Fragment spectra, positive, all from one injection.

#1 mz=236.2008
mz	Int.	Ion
57.0703	552	C4H9+
67.0546	339	C5H7+
69.0702	966	C5H9+
81.0336	507	C5H5O+
81.0700	579	C6H9+
86.0965	1088	C5H12N+
90.9767	361
93.0697	201	C7H9+
95.0491	790	C6H7O+
95.0854	187	C7H11+
105.0697	180	C8H9+
109.1012	202	C8H13+
112.0757	968	C6H10NO+
133.1016	243	C10H13+
151.1117	766	C10H15O+ (C5H11N lost)
172.9778	431
179.1067	239
236.2008	10000	C15H26NO+ precursor
Assignment: Probably FA 10:2 amide of piperidine, C15H25NO, as [M+H]+. (p = 0.81). Retention 327 s.

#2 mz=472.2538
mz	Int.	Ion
55.0548	770	C4H7+
64.9778	1344
80.9480	577
83.0856	2495	C6H11+
85.0285	3142	C4H5O2+
97.0287	717	C5H5O2+
101.0597	640	C5H9O2+
113.0233	4995	C5H5O3+
129.0910	1882	C7H13O2+
131.0342	3955	C5H7O4+
159.0287	3115	C6H7O5+
159.0654	579	C7H11O4+
169.0500	1598	C8H9O4+
187.0603	10000	C8H11O5+
188.0638	977
200.9528	1635
205.0716	962	C8H13O6+
233.1541	1851	C15H21O2+
Assignment: Likely formula C23H34O9 ([M+NH4]+, ion C23H38NO9+). (p = 0.80). Retention 293 s.
Ranked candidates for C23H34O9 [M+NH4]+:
  Hypolosidea, CC(=O)OC1C(OC23C=C(C)C4(CC4)C(C)(O)C2C(=O)C(C)(C)C3)OC(CO)C(O)C1O: 14%
  not listed: 86%

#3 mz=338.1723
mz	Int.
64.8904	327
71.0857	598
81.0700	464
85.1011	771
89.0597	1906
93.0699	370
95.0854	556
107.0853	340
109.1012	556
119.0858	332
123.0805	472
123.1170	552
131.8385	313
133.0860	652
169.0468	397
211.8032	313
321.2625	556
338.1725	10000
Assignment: Candidate ion formulas, none certain: C14H29NO6P+ (score 0.20, explains 74%). Low-mass fragments fit 133.0860 C6H13O3+, 123.1170 C9H15+, 123.0805 C8H11O+, 119.0858 C9H11+, 109.1012 C8H13+, 107.0853 C8H11+, 95.0854 C7H11+, 93.0699 C7H9+, 89.0597 C4H9O2+, 85.1011 C6H13+, 81.0700 C6H9+, 71.0857 C5H11+. Commonly read as 133.0860 (polyethylene glycol unit), 89.0597 (polyethylene glycol unit), though other structures fit. Retention 307 s.

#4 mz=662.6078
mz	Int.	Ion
55.0547	401	C4H7+
69.0701	820	C5H9+
81.0700	591	C6H9+
83.0856	766	C6H11+
91.8886	399
95.0855	703	C7H11+
97.1011	582	C7H13+
307.2619	471
309.2784	10000	C20H37O2+
310.2821	2218
311.2943	1229	C20H39O2+
313.3705	367
369.1664	348
455.7652	351
487.2362	366
517.7407	336
553.1942	375
620.1868	393
Assignment: Tentatively dimethyl-bis[2-[(Z)-octadec-9-enoyl]oxyethyl]azanium, CCCCCCCCC=CCCCCCCCC(=O)OCC[N+](C)(C)CCOC(=O)CCCCCCCC=CCCCCCCCC or a related isomer (C42H80NO4, [M]+). (p = 0.64). Retention 423 s.
Ranked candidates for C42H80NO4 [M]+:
  dimethyl-bis[2-[(Z)-octadec-9-enoyl]oxyethyl]azanium, CCCCCCCCC=CCCCCCCCC(=O)OCC[N+](C)(C)CCOC(=O)CCCCCCCC=CCCCCCCCC: 64%
  not listed: 36%

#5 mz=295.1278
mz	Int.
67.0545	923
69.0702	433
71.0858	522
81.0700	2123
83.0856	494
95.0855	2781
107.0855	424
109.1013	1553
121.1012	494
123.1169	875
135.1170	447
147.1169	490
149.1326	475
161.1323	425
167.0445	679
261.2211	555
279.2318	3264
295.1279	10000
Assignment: Low-mass fragments fit 135.1170 C10H15+, 123.1169 C9H15+, 121.1012 C9H13+, 109.1013 C8H13+, 107.0855 C8H11+, 95.0855 C7H11+, 83.0856 C6H11+, 81.0700 C6H9+, 71.0858 C5H11+, 69.0702 C5H9+, 67.0545 C5H7+. Retention 314 s.

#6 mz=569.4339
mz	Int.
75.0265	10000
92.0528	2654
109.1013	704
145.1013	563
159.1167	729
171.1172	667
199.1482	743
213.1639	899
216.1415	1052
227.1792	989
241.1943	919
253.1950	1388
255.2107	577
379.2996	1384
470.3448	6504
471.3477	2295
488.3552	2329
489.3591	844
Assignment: Candidate ion formulas, none certain: C32H61N2O4S+ (score 0.12, explains 86%). Low-mass fragments fit 171.1172 C13H15+, 159.1167 C12H15+, 145.1013 C11H13+, 109.1013 C8H13+. Retention 303 s.

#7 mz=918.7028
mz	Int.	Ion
145.1012	403	C11H13+
159.1168	520	C12H15+
213.1638	471	C16H21+
227.1791	433	C17H23+
241.1948	372
255.2105	320
287.2004	320
379.2993	414	C27H39O+
397.3098	10000	C27H41O2+
398.3132	3018
415.3203	4954	C27H43O3+
416.3236	1461
468.3678	1178	C27H50NO5+
469.3716	341
Assignment: Likely formula C27H46O5 ([2M+NH4]+, ion C54H96NO10+). Likely class: Steroids and steroid derivatives. This ion alone may not settle the call. (p = 0.79). Retention 301 s.

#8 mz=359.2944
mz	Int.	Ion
81.0700	5371	C6H9+
93.0698	2323	C7H9+
95.0855	6631	C7H11+
97.1012	1763	C7H13+
107.0856	3374	C8H11+
109.1012	5024	C8H13+
121.1013	4646	C9H13+
123.1169	1760	C9H15+
129.0183	10000
135.1170	6733	C10H15+
149.1326	6431	C11H17+
163.0754	1642	C10H11O2+
163.1481	3418	C12H19+
177.1639	2629	C13H21+
185.0810	4729
195.1383	2957	C12H19O2+
323.2736	1639	C24H35+ (2 H2O lost)
359.2941	7246	C24H39O2+ precursor
Assignment: Tentatively Lithocholic acid, CC(CCC(=O)O)C1CCC2C3CCC4CC(O)CCC4(C)C3CCC12C (C24H40O3, [M+H-H2O]+). Likely class: Steroids and steroid derivatives. (p = 0.58). Retention 350 s.
Ranked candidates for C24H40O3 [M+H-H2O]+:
  Lithocholic acid, CC(CCC(=O)O)C1CCC2C3CCC4CC(O)CCC4(C)C3CCC12C: 58%
  CC(CCC(=O)O)C1CCC2C3CCC4CCCC(O)C4(C)C3CCC12C: 4%
  7alpha-Hydroxy-5beta-cholan-24-oic Acid, CC(CCC(=O)O)C1CCC2C3C(O)CC4CCCCC4(C)C3CCC12C: 3%
  not listed: 35%

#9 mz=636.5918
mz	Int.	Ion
55.0546	320
69.0702	899	C5H9+
71.0857	473	C5H11+
83.0855	516	C6H11+
89.0596	409
95.0854	457	C7H11+
109.1014	316
237.0717	330
281.2480	572	C18H33O2+
283.2631	10000	C18H35O2+
284.2664	2781
301.3366	410
309.2784	6094	C20H37O2+
310.2820	1624
311.2945	565	C20H39O2+
478.2718	370
525.5453	346
636.5918	558	C40H78NO4+ precursor
Assignment: Likely formula C40H78NO4 ([M]+, ion C40H78NO4+). Likely class: Fatty Acyls. (p = 0.85). Retention 420 s.
Ranked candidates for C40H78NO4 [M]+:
  CCCCCCCCC=CCCCCCCCC(=O)OCC[N+](C)(C)CCOC(=O)CCCCCCCCCCCCCCC (in silico): 21%
  not listed: 79%

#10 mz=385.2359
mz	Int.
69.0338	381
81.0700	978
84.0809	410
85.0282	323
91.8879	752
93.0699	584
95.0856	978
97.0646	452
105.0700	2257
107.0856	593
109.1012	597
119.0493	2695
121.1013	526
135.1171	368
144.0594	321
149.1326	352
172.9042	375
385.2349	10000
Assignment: Low-mass fragments fit 149.1326 C11H17+, 135.1171 C10H15+, 121.1013 C9H13+, 109.1012 C8H13+, 107.0856 C8H11+, 105.0700 C8H9+, 97.0646 C6H9O+, 95.0856 C7H11+, 93.0699 C7H9+, 85.0282 C4H5O2+, 84.0809 C5H10N+, 81.0700 C6H9+, 69.0338 C4H5O+. Commonly read as 84.0809 (lysine or pipecolate immonium), though other structures fit. Retention 296 s.

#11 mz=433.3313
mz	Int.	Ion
81.0700	1592	C6H9+
95.0856	1729	C7H11+
105.0699	1836	C8H9+
107.0859	2350	C8H11+
109.1013	2003	C8H13+
119.0857	2600	C9H11+
121.1014	2529	C9H13+
131.0858	1726	C10H11+
133.1013	2010	C10H13+
135.1171	1078	C10H15+
145.1013	1455	C11H13+
147.1170	1064	C11H15+
159.1170	1732	C12H15+
161.1323	1855	C12H17+
213.1638	3630	C16H21+
397.3098	10000	C27H41O2+ (2 H2O lost)
398.3128	3340
415.3185	1393
Assignment: [M+H-H2O]+ of C27H46O5; probably trihydroxycholestanoic acid, CC(CCCC(C)C1CCC2C3C(O)CC4CC(O)CCC4(C)C3CC(O)C12C)C(=O)O or a near isomer. Likely class: Steroids and steroid derivatives. (p = 0.81). Retention 302 s.
Ranked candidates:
  trihydroxycholestanoic acid, CC(CCCC(C)C1CCC2C3C(O)CC4CC(O)CCC4(C)C3CC(O)C12C)C(=O)O as [M+H-H2O]+: 6%
  3beta,7alpha-Dihydroxy-5-cholestenoate, CC(CCCC(C)C1CCC2C3C(O)C=C4CC(O)CCC4(C)C3CCC12C)C(=O)O as [M+H]+: 4%
  3beta,4beta-dihydroxycholest-5-en-26-oate, CC(CCCC(C)C1CCC2C3CC=C4C(O)C(O)CCC4(C)C3CCC12C)C(=O)O as [M+H]+: 4%
  not listed: 86%

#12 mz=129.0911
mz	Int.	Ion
55.0547	3250	C4H7+ (C3H6O2 lost)
57.0703	5371	C4H9+ (C3H4O2 lost)
59.0496	2725	C3H7O+ (C4H6O lost)
60.0560	10000
69.0702	984	C5H9+ (C2H4O2 lost)
71.0495	830	C4H7O+ (C3H6O lost)
71.0606	3208
73.0650	4299	C4H9O+ (C3H4O lost)
77.9989	1111
83.0856	5186	C6H11+ (CH2O2 lost)
84.0445	1067
84.0808	947
85.0509	1893
87.0041	6592
88.0869	1721
113.0823	1025
113.9638	4329
129.0911	6265	C7H13O2+ precursor
Assignment: Tentative composition C7H13O2+. Possibly formed in the source. (p = 0.86). Retention 316 s.

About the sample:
Organism: Homo sapiens
Instrument: Q Exactive
Method: positive mode, Q Exactive
Clinical group: schizophrenia
Material: stool
Study: Schizophrenia and aging study
Keywords: Metabolomics, Stool, LC/MS
